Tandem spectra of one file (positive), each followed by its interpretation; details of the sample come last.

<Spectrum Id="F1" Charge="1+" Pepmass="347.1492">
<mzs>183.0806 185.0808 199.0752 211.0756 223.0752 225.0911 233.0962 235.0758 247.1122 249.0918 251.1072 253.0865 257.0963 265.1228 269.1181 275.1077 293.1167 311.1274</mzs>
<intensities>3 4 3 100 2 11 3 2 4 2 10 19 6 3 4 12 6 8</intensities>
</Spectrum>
Peaks explained: 275.1077 C19H15O2+, 253.0865 C16H13O3+, 211.0756 C14H11O2+. [M+H]+ of C19H22O6; a weak lead is Oc1ccc2cc1-c1cc(ccc1O)CC(O)C(O)CC(O)C(O)C2 or something close to it. Observed at 2.2 min.
Candidates for C19H22O6 [M+H]+, with the chance of each: Oc1ccc2cc1-c1cc(ccc1O)CC(O)C(O)CC(O)C(O)C2 (0.35); Oc1ccc2cc1-c1cc(ccc1O)CC(O)C(O)C(O)CC(O)C2 (0.11); other (0.54)

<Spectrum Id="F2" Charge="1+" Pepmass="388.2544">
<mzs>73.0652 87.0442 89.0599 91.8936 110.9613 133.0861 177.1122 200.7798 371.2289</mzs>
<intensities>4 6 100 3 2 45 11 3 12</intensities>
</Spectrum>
[M+NH4]+ of C16H34O9, probably Octaethylene glycol, OCCOCCOCCOCCOCCOCCOCCOCCO. Class: Organooxygen compounds. Observed at 2.3 min.
Candidates for C16H34O9 [M+NH4]+, with the chance of each: Octaethylene glycol, OCCOCCOCCOCCOCCOCCOCCOCCO (0.89); other (0.11)

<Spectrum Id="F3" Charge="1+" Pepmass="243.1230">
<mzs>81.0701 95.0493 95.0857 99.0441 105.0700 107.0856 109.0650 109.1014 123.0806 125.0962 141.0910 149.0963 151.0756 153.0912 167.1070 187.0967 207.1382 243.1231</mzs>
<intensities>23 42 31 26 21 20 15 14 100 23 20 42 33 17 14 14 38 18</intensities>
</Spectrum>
Likely formula C12H18O5 ([M+H]+, ion C12H19O5+). Observed at 2.3 min.

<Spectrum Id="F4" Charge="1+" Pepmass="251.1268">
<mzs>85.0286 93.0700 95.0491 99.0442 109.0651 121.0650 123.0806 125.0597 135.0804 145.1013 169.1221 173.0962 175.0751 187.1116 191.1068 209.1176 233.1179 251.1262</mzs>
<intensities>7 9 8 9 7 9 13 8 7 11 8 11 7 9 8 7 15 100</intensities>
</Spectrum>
Neutral losses: C2H4O2 to 191.1068, CH2O2 + H2O to 187.1116. Fragments with one fitting formula: 169.1221 C10H17O2+, 145.1013 C11H13+, 125.0597 C7H9O2+, 121.0650 C8H9O+, 99.0442 C5H7O2+, 95.0491 C6H7O+, 93.0700 C7H9+, 85.0286 C4H5O2+. Observed at 2.2 min.

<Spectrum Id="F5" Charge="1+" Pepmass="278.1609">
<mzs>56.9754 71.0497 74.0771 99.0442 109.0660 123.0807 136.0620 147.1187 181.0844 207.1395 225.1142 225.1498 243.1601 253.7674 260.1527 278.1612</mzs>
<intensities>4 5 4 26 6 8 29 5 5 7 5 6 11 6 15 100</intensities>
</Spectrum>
Best ion formula, uncertain: C12H24NO6+. A better scan would help confirm this. Observed at 2.2 min.

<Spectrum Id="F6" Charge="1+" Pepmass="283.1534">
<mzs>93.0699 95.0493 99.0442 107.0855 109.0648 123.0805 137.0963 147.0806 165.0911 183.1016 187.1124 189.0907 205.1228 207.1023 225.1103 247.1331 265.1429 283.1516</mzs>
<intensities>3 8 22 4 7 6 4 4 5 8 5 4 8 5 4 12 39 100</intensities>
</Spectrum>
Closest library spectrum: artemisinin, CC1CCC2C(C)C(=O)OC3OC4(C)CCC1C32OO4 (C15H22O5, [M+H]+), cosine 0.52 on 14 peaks; too weak to name it. Neutral losses: H2O to 265.1429, 2 H2O to 247.1331. Fragments with one fitting formula: 165.0911 C10H13O2+, 137.0963 C9H13O+, 109.0648 C7H9O+, 107.0855 C8H11+, 99.0442 C5H7O2+, 95.0493 C6H7O+, 93.0699 C7H9+. Observed at 2.2 min.

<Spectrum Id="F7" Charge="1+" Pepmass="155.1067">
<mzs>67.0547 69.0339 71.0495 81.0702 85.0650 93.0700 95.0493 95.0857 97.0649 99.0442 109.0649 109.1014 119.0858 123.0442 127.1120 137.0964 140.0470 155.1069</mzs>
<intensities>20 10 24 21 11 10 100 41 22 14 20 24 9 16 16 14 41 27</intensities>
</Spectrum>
Likely formula C9H14O2 ([M+H]+, ion C9H15O2+). Observed at 2.3 min.

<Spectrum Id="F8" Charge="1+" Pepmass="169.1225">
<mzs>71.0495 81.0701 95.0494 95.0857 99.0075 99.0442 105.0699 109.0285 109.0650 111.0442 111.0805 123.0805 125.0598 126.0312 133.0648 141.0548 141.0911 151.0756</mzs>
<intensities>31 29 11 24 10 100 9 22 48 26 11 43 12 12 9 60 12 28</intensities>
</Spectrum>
Likely formula C10H16O2 ([M+H]+, ion C10H17O2+). Observed at 2.2 min.

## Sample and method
Source: Homo sapiens
Instrument: Q Exactive
Material: skin swab
Dataset: Pharm vs Control Skin study
Accession: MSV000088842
